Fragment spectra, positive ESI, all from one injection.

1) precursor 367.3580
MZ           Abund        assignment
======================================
149.135      100.0
57.071       92.3         C4H9+
81.070       82.9         C6H9+
121.102      74.5         C9H13+
79.055       69.6         C6H7+
95.086       66.6         C7H11+
71.087       62.9         C5H11+
93.070       62.5         C7H9+
83.085       55.9         C6H11+
349.342      51.3
Assignment: Ion formula C24H47O2+; adduct and structure open. Class: Fatty Acyls. tR 9.5 min.

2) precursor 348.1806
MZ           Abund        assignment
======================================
133.065      100.0        C9H9O+
105.070      51.1         C8H9+
107.050      46.3         C7H7O+
163.077      27.5         C10H11O2+
121.065      20.7         C8H9O+
145.063      17.1         C10H9O+
207.101      16.4         C12H15O3+
91.056       11.4
131.052      8.5
181.084      8.4
Assignment: C19H26NO5+; most likely C19H22O5 as [M+NH4]+. No structure assigned. tR 9.5 min.
Structure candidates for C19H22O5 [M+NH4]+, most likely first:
OCC(O)COc1ccc(Cc2ccc(OCC3CO3)cc2)cc1, p=14%
OCC(O)COc1ccccc1Cc1ccccc1OCC1CO1, p=6%
OCC(O)COc1ccccc1Cc1ccc(OCC2CO2)cc1, p=5%
other, p=75%

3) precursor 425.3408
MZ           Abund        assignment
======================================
425.342      100.0        precursor
407.352      20.8
121.101      13.4         C9H13+
313.217      12.5         C21H29O2+
95.086       11.0         C7H11+
147.119      9.9
407.332      9.8          C29H43O+ (H2O lost)
175.144      9.3
133.098      8.4
107.088      8.4
Assignment: Ion formula C29H45O2+; adduct and structure open. tR 9.6 min.

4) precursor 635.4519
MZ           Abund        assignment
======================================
177.054      100.0        C10H9O3+
617.435      68.6
635.460      23.1
145.029      20.3         C9H5O2+
617.473      16.2
175.111      4.9          C12H15O+
618.414      4.0
Assignment: Tentatively COc1cc(C=CC(=O)OCCCCCCCCCCCCCCCCCCCCCCCC(=O)OCC(O)CO)ccc1O or a related isomer (C37H62O8, [M+H]+). Class: Cinnamic acids and derivatives. tR 9.6 min.
Structure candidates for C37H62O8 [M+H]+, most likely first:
COc1cc(C=CC(=O)OCCCCCCCCCCCCCCCCCCCCCCCC(=O)OCC(O)CO)ccc1O, p=36%
COc1cc(C=CC(=O)OCC(O)COC(=O)CCCCCCCCCCCCCCCCCCCCCCCO)ccc1O (in silico), p=4%
other, p=60%

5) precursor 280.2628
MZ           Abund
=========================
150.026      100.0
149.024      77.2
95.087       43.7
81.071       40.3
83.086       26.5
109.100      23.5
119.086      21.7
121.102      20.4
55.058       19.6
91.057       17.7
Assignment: Ion formula C18H34NO+; adduct and structure open. Much of the strong signal is not assigned to this ion. tR 9.6 min.

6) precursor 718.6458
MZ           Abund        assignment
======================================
665.596      100.0        C44H77N2O2+ (2 H2O + NH3 lost)
701.618      42.3         C44H81N2O4+ (NH3 lost)
384.326      39.3         C26H42NO+
401.352      36.2         C26H45N2O+
683.606      23.3         C44H79N2O3+ (H2O + NH3 lost)
355.301      5.3          C25H39O+
Assignment: C44H84N3O4+; most likely C44H80N2O4 as [M+NH4]+. No structure assigned. tR 9.6 min.
Structure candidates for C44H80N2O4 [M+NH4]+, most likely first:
CCCCCCC(O)CCCCCCCCCCC(=O)NCc1cccc(CNC(=O)CCCCCCCCCCC(O)CCCCCC)c1, p=30%
CCCCCCC(O)CCCCCCCCCCC(=O)NCc1ccc(CNC(=O)CCCCCCCCCCC(O)CCCCCC)cc1, p=8%
other, p=62%

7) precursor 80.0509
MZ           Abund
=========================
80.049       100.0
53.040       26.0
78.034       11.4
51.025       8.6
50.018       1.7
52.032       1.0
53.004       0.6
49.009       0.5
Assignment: Neutral losses: HCN to 53.040. Fragments with one fitting formula: 53.040 C4H5+. tR 9.6 min.

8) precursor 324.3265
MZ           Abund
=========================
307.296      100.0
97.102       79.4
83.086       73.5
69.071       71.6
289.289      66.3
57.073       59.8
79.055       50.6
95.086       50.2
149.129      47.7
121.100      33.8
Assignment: Neutral losses: H2O + NH3 to 289.289. Fragments with one fitting formula: 97.102 C7H13+, 95.086 C7H11+, 83.086 C6H11+, 79.055 C6H7+, 69.071 C5H9+. tR 9.6 min.

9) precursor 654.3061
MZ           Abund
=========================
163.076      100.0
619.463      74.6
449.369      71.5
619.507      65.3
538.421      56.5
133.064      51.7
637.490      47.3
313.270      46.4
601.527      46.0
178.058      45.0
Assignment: Unassigned. tR 9.6 min.

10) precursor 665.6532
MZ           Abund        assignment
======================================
647.646      100.0        C42H83N2O2+ (H2O lost)
401.352      38.7
384.328      29.1
383.401      25.5         C24H51N2O+
381.387      18.2         C24H49N2O+
630.494      13.9
338.277      8.6
364.353      6.1
630.451      5.9
231.172      5.9
Assignment: C42H85N2O3+; most likely C42H84N2O3 as [M+H]+. No structure assigned. Class: Fatty Acyls. This scan alone may not settle the call. tR 9.6 min.
Structure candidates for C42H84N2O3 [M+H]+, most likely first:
CCCCCCCCCCCCCCCCCC(=O)NCCCCCCNC(=O)CCCCCCCCCCC(O)CCCCCC (in silico), p=15%
CCCCCCCCCCCCCCCCCC(=O)NCCCCCCNC(=O)CC(O)CCCCCCCCCCCCCCC (in silico), p=3%
other, p=82%

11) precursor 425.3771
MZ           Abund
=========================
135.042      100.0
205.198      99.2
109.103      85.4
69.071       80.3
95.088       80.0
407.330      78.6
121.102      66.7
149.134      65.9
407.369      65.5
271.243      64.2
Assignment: Ion formula C30H49O+; adduct and structure open. tR 9.6 min.

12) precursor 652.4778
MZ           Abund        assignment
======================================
177.054      100.0        C10H9O3+
617.430      72.4
652.478      43.9         precursor
617.483      21.3
145.027      20.6         C9H5O2+
282.285      18.8
634.442      17.3
634.609      17.3
509.415      15.5         C31H57O5+
370.299      13.2         C21H40NO4+
Assignment: Tentatively COc1cc(C=CC(=O)OCCCCCCCCCCCCCCCCCCCCCCCC(=O)OCC(O)CO)ccc1O or a related isomer (C37H62O8, [M+NH4]+). This scan alone may not settle the call. tR 9.6 min.
Structure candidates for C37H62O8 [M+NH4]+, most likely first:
COc1cc(C=CC(=O)OCCCCCCCCCCCCCCCCCCCCCCCC(=O)OCC(O)CO)ccc1O, p=21%
COc1cc(C=CC(=O)OCC(O)COC(=O)CCCCCCCCCCCCCCCCCCCCCCCO)ccc1O (in silico), p=6%
other, p=73%

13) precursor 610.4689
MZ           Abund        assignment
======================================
413.378      100.0        C29H49O+
395.368      58.3
355.075      12.7
281.052      12.5
298.315      11.7
221.079      10.0         C12H13O4+
575.531      8.2
574.515      8.1
266.998      7.8
574.542      6.5
Assignment: C35H64NO7+; most likely C35H60O7 as [M+NH4]+. No structure assigned. tR 9.6 min.

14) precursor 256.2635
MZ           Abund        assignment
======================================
256.263      100.0        precursor
102.092      14.2         C5H12NO+
88.076       10.4         C4H10NO+
57.070       8.8          C4H9+
116.106      6.5          C6H14NO+
74.063       4.8
55.059       4.5
43.055       3.3          C3H7+
89.060       2.9
69.072       2.5
Assignment: [M+H]+ of C16H33NO; probably Palmitamide, CCCCCCCCCCCCCCCC(N)=O or a near isomer. Class: Fatty Acyls. tR 9.6 min.
Structure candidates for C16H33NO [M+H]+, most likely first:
Palmitamide, CCCCCCCCCCCCCCCC(N)=O, p=83%
other, p=17%

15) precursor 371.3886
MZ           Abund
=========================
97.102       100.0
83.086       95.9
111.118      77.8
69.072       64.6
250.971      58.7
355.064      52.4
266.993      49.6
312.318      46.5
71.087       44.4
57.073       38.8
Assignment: C24H51O2+; most likely C24H50O2 as [M+H]+. No structure assigned. Much of the strong signal is not assigned to this ion. tR 9.6 min.

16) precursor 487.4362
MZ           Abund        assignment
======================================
469.427      100.0        C29H57O4+ (H2O lost)
377.382      15.9
293.292      12.7
451.407      11.6
359.372      9.8
97.102       8.5          C7H13+
71.086       8.3          C5H11+
135.116      6.9          C10H15+
395.386      6.4          C26H51O2+ (C3H8O3 lost)
83.088       6.1
Assignment: Probably MG 26:0;O, C29H58O5, as [M+H]+. tR 9.6 min.

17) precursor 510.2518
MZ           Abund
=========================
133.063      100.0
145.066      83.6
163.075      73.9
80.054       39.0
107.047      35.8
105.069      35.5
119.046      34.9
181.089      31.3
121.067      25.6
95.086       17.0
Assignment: Fragments with one fitting formula: 95.086 C7H11+. tR 9.7 min.

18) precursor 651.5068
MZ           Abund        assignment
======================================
449.371      100.0
203.141      59.6         C9H19N2O3+
538.417      53.1         C30H56N3O5+
86.098       45.9         C5H12N+
132.102      26.3         C6H14NO2+
633.499      25.3         C36H65N4O5+ (H2O lost)
421.380      22.6         C26H49N2O2+
467.385      20.7
467.410      16.6         C29H55O4+
520.393      16.4         C33H50N3O2+
Assignment: Best ion formula, uncertain: C36H67N4O6+. tR 9.7 min.

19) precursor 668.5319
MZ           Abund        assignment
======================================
651.507      100.0        C36H67N4O6+ (NH3 lost)
449.373      62.1
203.139      47.8         C9H19N2O3+
538.423      40.2
86.098       24.1
633.504      21.9
615.492      21.6
467.381      21.1
316.226      13.6
421.378      12.4
Assignment: C36H70N5O6+; most likely C36H66N4O6 as [M+NH4]+. No structure assigned. Class: Peptidomimetics. tR 9.7 min.

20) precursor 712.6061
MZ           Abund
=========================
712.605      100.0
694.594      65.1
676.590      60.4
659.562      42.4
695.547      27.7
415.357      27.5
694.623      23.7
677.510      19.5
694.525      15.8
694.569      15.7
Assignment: Neutral losses: H2O to 694.594, 2 H2O to 676.590. tR 9.7 min.

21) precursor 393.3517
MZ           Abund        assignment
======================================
83.086       100.0        C6H11+
81.071       45.8         C6H9+
149.023      32.7
295.244      32.3         C22H31+ (C7H14 lost)
157.101      31.9         C12H13+
376.266      31.3
57.073       28.3
159.115      25.4
69.070       23.5         C5H9+
150.029      23.0
Assignment: Best ion formula, uncertain: C29H45+. tR 9.7 min.

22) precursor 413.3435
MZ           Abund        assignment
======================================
413.339      100.0        precursor
95.086       11.6         C7H11+
135.116      9.8          C10H15+
301.147      9.8
81.071       8.1          C6H9+
261.260      7.1          C19H33+
137.060      6.2          C8H9O2+
93.071       6.0          C7H9+
109.099      5.9
109.066      5.9          C7H9O+
Assignment: Ion formula C28H45O2+; adduct and structure open. This scan alone may not settle the call. tR 9.7 min.
Structure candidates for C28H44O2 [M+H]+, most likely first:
1alpha-hydroxyvitamin D2, C=C1C(=CC=C2CCCC3(C)C2CCC3C(C)C=CC(C)C(C)C)CC(O)CC1O, p=26%
C#CC1(O)CCC2(C)C(=CCC3C2CCC2(C)C(C(C)CCC(C)(C)O)CCC32)C1, p=7%
CC(CCC(C)(O)C(C)C)C1CCC2C3CC=C4C=C(O)C=CC4(C)C3CCC12C, p=7%
other, p=60%

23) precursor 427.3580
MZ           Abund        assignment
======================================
427.358      100.0        precursor
83.087       13.5         C6H11+
409.344      11.0         C29H45O+ (H2O lost)
271.207      7.1          C19H27O+
81.071       3.9          C6H9+
269.190      3.5          C19H25O+
69.071       3.4          C5H9+
95.086       3.2          C7H11+
109.100      2.8          C8H13+
159.116      2.8          C12H15+
Assignment: C29H47O2+; most likely C29H46O2 as [M+H]+. No structure assigned. Class: Steroids and steroid derivatives. tR 9.7 min.
Structure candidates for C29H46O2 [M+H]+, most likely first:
7-Oxostigmasterol, CCC(C=CC(C)C1CCC2C3C(=O)C=C4CC(O)CCC4(C)C3CCC12C)C(C)C, p=16%
6-Hydroxystigmasta-4,22-dien-3-one, CCC(C=CC(C)C1CCC2C3CC(O)C4=CC(=O)CCC4(C)C3CCC12C)C(C)C, p=13%
CCC(C=CC(C)C1CCC2C3CC(=O)C4CC5OC5CC4(C)C3CCC12C)C(C)C, p=10%
other, p=61%

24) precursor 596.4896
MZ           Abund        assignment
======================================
561.451      100.0        C35H61O5+ (H2O + NH3 lost)
311.258      29.1         C19H35O3+
325.240      10.8         C19H33O4+
251.201      9.7          C16H27O2+
560.500      4.5
95.086       4.3          C7H11+
552.649      3.6
578.445      3.6
281.046      3.4
519.141      3.0
Assignment: Best ion formula, uncertain: C35H66NO6+. tR 9.7 min.

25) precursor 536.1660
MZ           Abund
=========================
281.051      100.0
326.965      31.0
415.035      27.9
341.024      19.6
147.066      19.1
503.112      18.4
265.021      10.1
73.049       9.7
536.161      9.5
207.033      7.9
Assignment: Reads as siloxane background ion. tR 9.7 min.

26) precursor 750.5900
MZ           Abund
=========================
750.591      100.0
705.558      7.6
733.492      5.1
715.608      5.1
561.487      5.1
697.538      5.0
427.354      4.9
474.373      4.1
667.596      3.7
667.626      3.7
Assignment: No annotation. tR 9.7 min.

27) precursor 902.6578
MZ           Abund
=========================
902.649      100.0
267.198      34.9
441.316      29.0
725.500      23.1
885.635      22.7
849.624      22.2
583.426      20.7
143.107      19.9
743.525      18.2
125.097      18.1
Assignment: Neutral losses: NH3 to 885.635. tR 9.7 min.

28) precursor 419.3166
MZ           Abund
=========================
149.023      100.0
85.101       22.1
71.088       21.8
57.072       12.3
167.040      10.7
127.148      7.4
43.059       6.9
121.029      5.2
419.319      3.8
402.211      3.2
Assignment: Tentative formulas, best first: C26H43O4+ 0.55. If right, neutral C26H42O4, [M+H]+. Assuming C26H43O4+: fragments: 149.023 C8H5O3+, 127.148 C9H19+, 121.029 C7H5O2+, 85.101 C6H13+. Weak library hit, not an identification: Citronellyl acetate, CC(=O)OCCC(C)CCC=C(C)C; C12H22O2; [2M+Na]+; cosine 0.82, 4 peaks. tR 9.7 min.

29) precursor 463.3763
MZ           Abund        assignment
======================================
381.354      100.0        C28H45+ (CH6O4 lost)
445.384      84.5
427.353      77.4         C29H47O2+ (2 H2O lost)
399.358      70.0
409.345      68.1         C29H45O+ (3 H2O lost)
159.115      40.9
391.378      19.8
339.264      18.4
109.102      18.3         C8H13+
446.119      15.9
Assignment: Ion formula C29H51O4+; adduct and structure open. This scan alone may not settle the call. tR 9.7 min.
Structure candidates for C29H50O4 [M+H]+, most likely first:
(3beta,22R,23R,24S)-3,22,23-Trihydroxystigmastan-6-one, CCC(C(C)C)C(O)C(O)C(C)C1CCC2C3CC(=O)C4CC(O)CCC4(C)C3CCC12C, p=11%
other, p=89%

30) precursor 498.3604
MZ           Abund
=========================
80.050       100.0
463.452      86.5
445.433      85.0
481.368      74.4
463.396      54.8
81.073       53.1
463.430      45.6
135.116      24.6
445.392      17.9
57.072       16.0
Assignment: Fragments with one fitting formula: 80.050 C5H6N+. tR 9.7 min.

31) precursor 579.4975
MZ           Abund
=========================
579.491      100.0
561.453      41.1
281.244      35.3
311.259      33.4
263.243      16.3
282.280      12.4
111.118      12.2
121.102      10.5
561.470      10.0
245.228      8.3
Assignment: Fragments with one fitting formula: 121.102 C9H13+, 111.118 C8H15+. tR 9.7 min.

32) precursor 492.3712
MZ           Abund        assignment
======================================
163.074      100.0        C10H11O2+
133.064      71.6         C9H9O+
145.064      64.4         C10H9O+
107.049      51.3         C7H7O+
105.071      38.4         C8H9+
325.141      29.2
147.079      26.6         C10H11O+
121.065      25.5         C8H9O+
159.080      24.5         C11H11O+
265.126      24.3
Assignment: Best ion formula, uncertain: C29H50NO5+. tR 9.7 min.

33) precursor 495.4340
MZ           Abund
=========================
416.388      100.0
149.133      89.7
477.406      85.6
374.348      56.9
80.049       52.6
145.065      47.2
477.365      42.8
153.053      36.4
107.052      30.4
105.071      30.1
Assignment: Fragments with one fitting formula: 149.133 C11H17+, 105.071 C8H9+. tR 9.7 min.

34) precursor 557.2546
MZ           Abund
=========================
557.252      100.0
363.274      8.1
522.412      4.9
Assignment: Best ion formula, uncertain: C32H38NaO7+. This ion alone may not settle the call. tR 9.7 min.

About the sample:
Source given for the study: unidentified soil organisms
Acquired on: TripleTOF 5600
Study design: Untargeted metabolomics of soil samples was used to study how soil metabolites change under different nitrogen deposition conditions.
Material: soil
Method: positive mode, TripleTOF 5600
Dataset: Nitrogen deposition soil samples
Accession: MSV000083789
